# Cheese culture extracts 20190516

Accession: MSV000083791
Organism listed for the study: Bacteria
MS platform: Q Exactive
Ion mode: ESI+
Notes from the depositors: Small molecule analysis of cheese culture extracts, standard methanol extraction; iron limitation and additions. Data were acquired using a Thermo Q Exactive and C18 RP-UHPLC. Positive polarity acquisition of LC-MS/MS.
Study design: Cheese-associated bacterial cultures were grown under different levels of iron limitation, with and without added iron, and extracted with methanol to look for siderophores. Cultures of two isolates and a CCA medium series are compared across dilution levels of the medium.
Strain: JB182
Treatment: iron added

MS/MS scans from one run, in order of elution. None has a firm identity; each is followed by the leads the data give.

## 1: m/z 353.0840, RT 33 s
56.050|2.8%, 70.066|25.2% (C4H8N+), 72.081|5.8% (C4H10N+), 74.006|10.9% (C2H4NS+), 74.060|2.4%, 84.045|42.8% (C4H6NO+), 84.081|27.9% (C5H10N+), 86.097|10.1% (C5H12N+), 96.044|68.8% (C5H6NO+), 102.055|2.9%, 110.071|6.0%, 112.039|6.7% (C5H6NO2+), 116.071|2.4%, 120.081|3.3%, 122.009|55.6%, 126.055|100.0% (C6H8NO2+), 129.102|10.9% (C6H13N2O+), 130.087|2.9%, 136.076|3.0%, 144.066|13.2% (C6H10NO3+), 147.113|2.3%, 153.066|3.1%, 162.076|23.1% (C6H12NO4+ (C6H9NO2S2 lost)), 164.020|42.7%, 192.015|11.5% (C6H10NO2S2+ (C6H11NO4 lost)), 195.077|3.2%, 213.087|2.7%, 273.108|5.8%
Annotation?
Tentative composition C12H21N2O6S2+. Confidence 0.73.

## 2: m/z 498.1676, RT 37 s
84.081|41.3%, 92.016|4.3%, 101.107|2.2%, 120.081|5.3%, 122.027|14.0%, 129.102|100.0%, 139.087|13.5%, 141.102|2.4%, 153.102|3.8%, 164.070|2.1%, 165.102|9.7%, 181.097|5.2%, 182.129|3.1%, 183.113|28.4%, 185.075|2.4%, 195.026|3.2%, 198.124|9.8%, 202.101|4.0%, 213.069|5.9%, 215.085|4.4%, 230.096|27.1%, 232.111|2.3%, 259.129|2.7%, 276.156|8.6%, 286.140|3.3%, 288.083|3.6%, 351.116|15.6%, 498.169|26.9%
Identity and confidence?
Small ions: 165.102 C9H13N2O+, 139.087 C7H11N2O+, 129.102 C6H13N2O+, 120.081 C8H10N+, 84.081 C5H10N+. Commonly read as 84.081 (lysine or pipecolate immonium), though other structures fit.

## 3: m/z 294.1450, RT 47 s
56.050|2.4%, 70.066|3.7%, 83.061|61.6% (C4H7N2+), 84.045|85.7% (C4H6NO+), 84.081|19.7% (C5H10N+), 86.097|4.2% (C5H12N+), 101.071|13.9% (C4H9N2O+ (C10H11NO3 lost)), 120.081|89.6% (C8H10N+ (C6H10N2O4 lost)), 129.066|3.3%, 129.102|5.2% (C6H13N2O+ (C8H7NO3 lost)), 138.092|2.2%, 155.118|3.9%, 166.086|80.0% (C9H12NO2+ (C5H8N2O2 lost)), 183.113|6.1% (C9H15N2O2+ (C5H5NO2 lost)), 186.091|8.3% (C12H12NO+ (C2H8N2O3 lost)), 230.129|13.0% (C13H16N3O+ (CH2O2 + H2O lost)), 231.113|48.8% (C13H15N2O2+ (CH5NO2 lost)), 232.097|3.9%, 259.108|4.6% (C14H15N2O3+ (H2O + NH3 lost)), 276.135|100.0% (C14H18N3O3+ (H2O lost)), 277.119|37.7% (C14H17N2O4+ (NH3 lost)), 294.145|10.1% (C14H20N3O4+ precursor)
Identity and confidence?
[M+H]+ of C14H19N3O4; a weak lead is Gln-Phe, NC(=O)CCC(N)C(=O)NC(Cc1ccccc1)C(=O)O or something close to it. Class: Carboxylic acids and derivatives. Confidence 0.69.
Possible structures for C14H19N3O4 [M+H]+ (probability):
  Gln-Phe, NC(=O)CCC(N)C(=O)NC(Cc1ccccc1)C(=O)O: 0.69
  none of these: 0.31

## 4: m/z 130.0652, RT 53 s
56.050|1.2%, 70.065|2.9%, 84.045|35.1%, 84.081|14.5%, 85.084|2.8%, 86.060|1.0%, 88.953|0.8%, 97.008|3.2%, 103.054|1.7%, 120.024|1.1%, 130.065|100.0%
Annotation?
Tentative composition C9H8N+.

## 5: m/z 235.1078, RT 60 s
60.045|16.9% (C2H6NO+ (C10H9NO2 lost)), 70.065|5.2% (C4H8N+ (C8H7NO3 lost)), 84.081|13.6% (C5H10N+ (C7H5NO3 lost)), 87.055|11.5% (C3H7N2O+ (C9H8O2 lost)), 91.054|4.3% (C7H7+ (C5H8N2O3 lost)), 110.071|9.4%, 120.081|100.0% (C8H10N+ (C4H5NO3 lost)), 144.081|7.7% (C10H10N+ (C2H5NO3 lost)), 160.076|5.8% (C10H10NO+ (C2H5NO2 lost)), 162.091|19.9% (C10H12NO+ (C2H3NO2 lost)), 187.087|2.7%, 189.102|5.9% (C11H13N2O+ (CH2O2 lost)), 207.113|41.6% (C11H15N2O2+ (CO lost)), 235.110|22.4% (C12H15N2O3+ precursor)
Identity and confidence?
[M+H]+ of C12H14N2O3; a weak lead is CYCLO(-PHE-SER), O=C1NC(Cc2ccccc2)C(=O)NC1CO or something close to it. Class: Carboxylic acids and derivatives. Confidence 0.62.
Possible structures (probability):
  CYCLO(-PHE-SER), O=C1NC(Cc2ccccc2)C(=O)NC1CO as [M+H]+: 0.62
  Ser-phe, NC(CO)C(=O)NC(Cc1ccccc1)C(=O)O as [M+H-H2O]+: 0.06
  none of these: 0.32

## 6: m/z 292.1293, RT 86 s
60.045|20.1% (C2H6NO+), 70.029|3.5%, 115.050|10.2% (C4H7N2O2+ (C10H11NO2 lost)), 130.065|7.8% (C9H8N+ (C5H10N2O4 lost)), 132.081|10.0% (C9H10N+ (C5H8N2O4 lost)), 144.081|3.3%, 146.060|13.1% (C9H8NO+ (C5H10N2O3 lost)), 159.092|6.4% (C10H11N2+ (C4H7NO4 lost)), 170.060|2.3%, 187.087|4.1% (C11H11N2O+ (C3H7NO3 lost)), 188.071|100.0% (C11H10NO2+ (C3H8N2O2 lost)), 205.097|43.2% (C11H13N2O2+ (C3H5NO2 lost)), 245.092|2.6%, 246.124|10.0% (C13H16N3O2+ (CH2O2 lost)), 274.119|3.1%, 292.129|15.3% (C14H18N3O4+ precursor)
What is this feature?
[M+H]+ of C14H17N3O4; probably NC(CO)C(=O)NC(Cc1c[nH]c2ccccc12)C(=O)O or a near isomer. Class: Carboxylic acids and derivatives. Confidence 0.74.
Possible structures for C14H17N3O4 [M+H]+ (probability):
  NC(CO)C(=O)NC(Cc1c[nH]c2ccccc12)C(=O)O: 0.74
  none of these: 0.26

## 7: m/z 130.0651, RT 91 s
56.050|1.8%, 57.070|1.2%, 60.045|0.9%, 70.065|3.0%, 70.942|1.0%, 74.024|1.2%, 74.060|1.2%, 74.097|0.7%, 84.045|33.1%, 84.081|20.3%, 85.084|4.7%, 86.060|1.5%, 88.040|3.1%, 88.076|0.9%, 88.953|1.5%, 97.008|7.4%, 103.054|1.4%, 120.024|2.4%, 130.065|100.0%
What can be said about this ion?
Tentative composition C9H8N+.

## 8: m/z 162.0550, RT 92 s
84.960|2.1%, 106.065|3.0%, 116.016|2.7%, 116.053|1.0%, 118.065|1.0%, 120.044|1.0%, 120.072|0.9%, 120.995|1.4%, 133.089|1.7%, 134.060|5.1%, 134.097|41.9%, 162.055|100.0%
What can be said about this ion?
Tentative composition C9H8NO2+.

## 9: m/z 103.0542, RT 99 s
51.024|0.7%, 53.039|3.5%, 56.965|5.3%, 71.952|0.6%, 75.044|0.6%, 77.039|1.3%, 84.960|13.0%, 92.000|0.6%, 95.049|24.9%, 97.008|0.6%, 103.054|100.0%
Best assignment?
Tentative composition C8H7+. The call may need more than this one scan.

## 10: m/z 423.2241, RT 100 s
84.045|3.0%, 84.081|23.1% (C5H10N+), 120.081|4.2% (C8H10N+), 129.102|100.0% (C6H13N2O+), 139.087|2.9%, 195.113|2.3%, 222.124|9.1% (C11H16N3O2+), 240.135|31.9% (C11H18N3O3+ (C9H13NO3 lost)), 258.145|3.8%, 294.181|3.2%, 405.214|7.0% (C20H29N4O5+ (H2O lost)), 423.224|4.2% (C20H31N4O6+ precursor)
Which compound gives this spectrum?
[M+H]+ of C20H30N4O6; probably Glu-Lys-Phe, NCCCCC(NC(=O)C(N)CCC(=O)O)C(=O)NC(Cc1ccccc1)C(=O)O or a near isomer. Class: Polypeptides. Confidence 0.75.
Possible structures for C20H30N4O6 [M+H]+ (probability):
  Glu-Lys-Phe, NCCCCC(NC(=O)C(N)CCC(=O)O)C(=O)NC(Cc1ccccc1)C(=O)O: 0.75
  none of these: 0.25

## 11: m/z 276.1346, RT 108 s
70.065|4.5% (C4H8N+), 84.045|2.3%, 84.081|49.8% (C5H10N+ (C9H8N2O3 lost)), 86.097|2.5%, 99.055|7.2% (C4H7N2O+ (C10H11NO2 lost)), 129.102|12.3% (C6H13N2O+ (C8H5NO2 lost)), 130.065|4.8% (C9H8N+ (C5H10N2O3 lost)), 130.086|6.4% (C6H12NO2+ (C8H6N2O lost)), 132.081|4.8% (C9H10N+ (C5H8N2O3 lost)), 144.081|2.2%, 146.060|12.3% (C9H8NO+ (C5H10N2O2 lost)), 147.055|3.6%, 159.092|4.0% (C10H11N2+ (C4H7NO3 lost)), 187.087|4.6% (C11H11N2O+ (C3H7NO2 lost)), 188.071|100.0% (C11H10NO2+ (C3H8N2O lost)), 205.097|49.5% (C11H13N2O2+ (C3H5NO lost)), 230.129|8.4% (C13H16N3O+ (CH2O2 lost)), 258.146|2.1%, 259.130|3.0%, 276.131|11.7% (C14H18N3O3+ precursor)
Which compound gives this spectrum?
[M+H]+ of C14H17N3O3; probably Alanyl-tryptophan, CC(N)C(=O)NC(Cc1c[nH]c2ccccc12)C(=O)O or a near isomer. Class: Carboxylic acids and derivatives. Confidence 0.74.
Possible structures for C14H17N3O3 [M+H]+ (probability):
  Alanyl-tryptophan, CC(N)C(=O)NC(Cc1c[nH]c2ccccc12)C(=O)O: 0.74
  none of these: 0.26

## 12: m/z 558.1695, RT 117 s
74.060|12.1% (C3H8NO+), 84.045|8.0% (C4H6NO+), 101.071|6.9% (C4H9N2O+), 111.055|10.5% (C5H7N2O+), 119.082|5.7% (C4H11N2O2+), 120.081|100.0% (C8H10N+), 122.027|33.2% (C3H8NO2S+), 146.097|13.3% (C10H12N+), 153.999|7.8%, 157.061|7.4% (C6H9N2O3+), 177.999|8.0%, 190.086|7.3% (C11H12NO2+), 195.026|14.5%, 203.118|9.4% (C12H15N2O+), 221.129|32.2% (C12H17N2O2+), 222.088|11.4% (C10H12N3O3+), 231.113|6.1% (C13H15N2O2+), 240.098|20.3% (C10H14N3O4+), 249.124|10.0% (C13H17N2O3+), 258.109|16.2%, 267.080|7.2%, 269.096|19.6%, 272.070|8.2%, 290.081|14.5%, 292.042|5.6%, 310.053|5.7% (C9H16N3O5S2+), 393.090|8.1%, 411.101|9.8%
What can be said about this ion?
Likely formula C22H31N5O8S2 ([M+H]+, ion C22H32N5O8S2+). Confidence 0.78.
Possible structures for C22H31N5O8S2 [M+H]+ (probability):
  CC(O)C1NC(=O)C(CO)NC(=O)C(N)CSSCC(C(=O)O)NC(=O)C(Cc2ccccc2)NC1=O (in silico): 0.10
  none of these: 0.90

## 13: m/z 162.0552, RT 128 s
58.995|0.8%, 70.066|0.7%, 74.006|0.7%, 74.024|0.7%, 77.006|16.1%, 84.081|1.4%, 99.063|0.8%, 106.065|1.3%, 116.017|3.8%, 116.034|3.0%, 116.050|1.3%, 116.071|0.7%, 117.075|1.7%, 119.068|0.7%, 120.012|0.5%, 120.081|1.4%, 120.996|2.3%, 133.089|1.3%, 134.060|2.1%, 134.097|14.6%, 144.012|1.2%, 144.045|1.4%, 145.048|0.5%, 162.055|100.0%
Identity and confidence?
Tentative composition C9H8NO2+.

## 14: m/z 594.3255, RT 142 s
70.066|100.0% (C4H8N+), 72.081|7.6% (C4H10N+), 84.045|4.8% (C4H6NO+), 84.081|13.8% (C5H10N+), 86.097|19.1% (C5H12N+), 110.071|5.4% (C5H8N3+), 120.081|5.1% (C8H10N+), 126.055|2.1%, 127.087|12.4% (C6H11N2O+), 129.102|7.4% (C6H13N2O+), 133.061|4.3% (C4H9N2O3+), 147.076|2.1%, 155.082|82.1% (C7H11N2O2+), 157.134|2.9%, 183.077|2.8%, 183.149|67.7% (C10H19N2O+), 211.144|3.5%, 213.087|5.9% (C9H13N2O4+), 224.140|2.1%, 230.114|38.5% (C9H16N3O4+), 240.171|12.7% (C12H22N3O2+), 252.135|22.9% (C12H18N3O3+), 337.224|42.5% (C17H29N4O3+), 365.219|22.1% (C18H29N4O4+), 594.326|8.5% (C27H44N7O8+ precursor)
Which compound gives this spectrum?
[M+H]+ of C27H43N7O8; a weak lead is CCC(C)C(NC(=O)C1CCCN1C(=O)CNC(=O)C1CCCN1)C(=O)N1CCCC1C(=O)NC(CC(N)=O)C(=O)O or something close to it. Confidence 0.59.
Possible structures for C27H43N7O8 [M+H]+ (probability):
  CCC(C)C(NC(=O)C1CCCN1C(=O)CNC(=O)C1CCCN1)C(=O)N1CCCC1C(=O)NC(CC(N)=O)C(=O)O: 0.59
  none of these: 0.41

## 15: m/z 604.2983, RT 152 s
70.066|100.0% (C4H8N+), 72.081|51.4% (C4H10N+), 84.045|4.5% (C4H6NO+), 84.081|12.8% (C5H10N+), 86.097|13.3% (C5H12N+), 102.055|4.4% (C4H8NO2+), 116.071|22.7% (C5H10NO2+), 129.102|13.1% (C6H13N2O+), 136.076|81.1% (C8H10NO+), 137.079|10.6%, 169.134|40.8% (C9H17N2O+), 197.129|28.3% (C10H17N2O2+), 201.124|4.2% (C9H17N2O3+), 227.103|30.6% (C10H15N2O4+), 229.118|6.0% (C10H17N2O4+), 233.129|29.7% (C13H17N2O2+), 235.144|17.7% (C13H19N2O2+), 236.148|7.9%, 245.113|11.5% (C10H17N2O5+), 246.117|3.6%, 261.124|29.7% (C14H17N2O3+), 326.171|16.2% (C15H24N3O5+), 342.181|3.9%, 360.193|9.1% (C19H26N3O4+), 441.236|3.9%, 461.240|3.8%, 489.235|16.6% (C24H33N4O7+ (C5H9NO2 lost)), 604.298|6.6% (C29H42N5O9+ precursor)
Which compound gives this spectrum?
[M+H]+ of C29H41N5O9; probably beta-casochemotide-1, CC(C)C(NC(=O)C1CCCN1C(=O)C(N)Cc1ccc(O)cc1)C(=O)NC(CCC(=O)O)C(=O)N1CCCC1C(=O)O or a near isomer. Class: Polypeptides. Confidence 0.76.
Possible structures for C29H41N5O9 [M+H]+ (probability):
  beta-casochemotide-1, CC(C)C(NC(=O)C1CCCN1C(=O)C(N)Cc1ccc(O)cc1)C(=O)NC(CCC(=O)O)C(=O)N1CCCC1C(=O)O: 0.76
  none of these: 0.24

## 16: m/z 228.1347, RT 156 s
55.055|2.1%, 69.070|2.0%, 70.065|3.7%, 72.081|14.1% (C4H10N+ (C6H8N2O3 lost)), 86.097|100.0% (C5H12N+ (C5H6N2O3 lost)), 87.055|11.5% (C3H7N2O+ (C7H11NO2 lost)), 96.081|2.3%, 98.024|6.5% (C4H4NO2+ (C6H14N2O lost)), 99.055|2.4%, 113.107|2.1%, 138.091|11.9% (C8H12NO+ (C2H6N2O2 lost)), 141.102|17.3% (C7H13N2O+ (C3H5NO2 lost)), 155.118|31.2% (C8H15N2O+ (C2H3NO2 lost)), 183.113|21.2% (C9H15N2O2+ (CH3NO lost)), 200.139|23.8% (C9H18N3O2+ (CO lost)), 210.091|4.0%, 215.139|4.3%
Annotation?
Tentative composition C10H18N3O3+. The call may need more than this one scan. Confidence 0.83.

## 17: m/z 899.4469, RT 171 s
70.065|92.5% (C4H8N+), 86.097|52.2% (C5H12N+), 115.087|4.4% (C5H11N2O+), 116.071|3.1%, 125.071|2.4%, 167.082|14.4% (C8H11N2O2+), 171.113|2.8%, 183.149|76.0% (C10H19N2O+), 184.108|15.8% (C8H14N3O2+), 195.077|10.4% (C9H11N2O3+), 203.066|4.2% (C7H11N2O5+), 211.144|29.7% (C11H19N2O2+), 212.103|100.0% (C9H14N3O3+), 213.123|3.5%, 243.134|2.7%, 258.145|2.5%, 268.166|6.1% (C13H22N3O3+), 276.156|3.2%, 300.119|4.6% (C12H18N3O6+), 309.156|13.8%, 316.149|3.1%, 325.187|3.7%, 355.198|3.4%, 373.209|40.0%, 394.246|5.5%, 413.205|3.1%, 422.240|7.6%, 584.304|11.7%
Which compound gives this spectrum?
Tentative composition C38H63N10O15+. Confidence 0.69.

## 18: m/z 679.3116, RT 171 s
56.050|4.3% (C3H6N+), 69.034|18.9% (C4H5O+), 70.065|100.0% (C4H8N+), 72.081|3.2%, 74.060|12.2% (C3H8NO+), 86.097|16.2% (C5H12N+), 124.039|7.3% (C6H6NO2+), 150.055|34.2% (C8H8NO2+), 151.063|32.0% (C8H9NO2+•), 157.097|15.8% (C7H13N2O2+), 159.092|6.8% (C10H11N2+), 167.082|3.3%, 168.066|15.0% (C8H10NO3+), 175.087|14.0% (C10H11N2O+), 183.149|93.6% (C10H19N2O+), 185.093|2.9%, 188.038|3.5%, 203.082|19.3% (C11H11N2O2+), 211.144|32.7% (C11H19N2O2+), 214.053|39.2% (C9H12NO3S+), 221.092|54.3% (C11H13N2O3+), 249.091|42.5%, 317.153|2.9%, 334.176|10.2% (C17H24N3O4+), 346.143|2.8%, 413.218|2.7%, 431.230|41.3%, 459.227|7.0%
What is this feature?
Likely formula C31H46N6O9S ([M+H]+, ion C31H47N6O9S+). Class: Polypeptides. Confidence 0.81.

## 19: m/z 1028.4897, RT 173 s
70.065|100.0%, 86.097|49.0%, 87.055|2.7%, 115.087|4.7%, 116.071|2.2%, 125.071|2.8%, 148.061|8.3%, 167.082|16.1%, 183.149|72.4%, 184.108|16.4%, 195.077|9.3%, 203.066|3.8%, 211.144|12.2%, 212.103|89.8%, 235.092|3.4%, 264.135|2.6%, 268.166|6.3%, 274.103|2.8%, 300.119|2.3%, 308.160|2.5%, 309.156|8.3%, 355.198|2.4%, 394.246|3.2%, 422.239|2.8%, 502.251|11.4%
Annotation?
Small ions: 167.082 C8H11N2O2+, 148.061 C5H10NO4+, 86.097 C5H12N+, 70.065 C4H8N+. Commonly read as 86.097 (leucine or isoleucine immonium), 70.065 (proline immonium), though other structures fit.
